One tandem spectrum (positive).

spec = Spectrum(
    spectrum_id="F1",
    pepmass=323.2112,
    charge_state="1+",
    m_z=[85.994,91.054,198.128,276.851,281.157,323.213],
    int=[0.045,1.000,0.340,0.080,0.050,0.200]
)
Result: C21H27N2O+; most likely C21H26N2O as [M+H]+. No structure assigned. Elutes at 2.5 min.
Assigned peaks: 323.213: precursor; 198.128: C14H16N+; 91.054: C7H7+
Structure candidates for C21H26N2O [M+H]+, most likely first: 6% CCC(=O)N(c1ccccc1)C1CCN(Cc2ccccc2)CC1; 6% 3-Cyclohexyl-1,1-dibenzylurea, O=C(NC1CCCCC1)N(Cc1ccccc1)Cc1ccccc1; 88% something else

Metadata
Instrument: Q Exactive
Sample: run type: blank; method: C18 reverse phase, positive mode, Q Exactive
Study: ONR Primary - Stool
Accession: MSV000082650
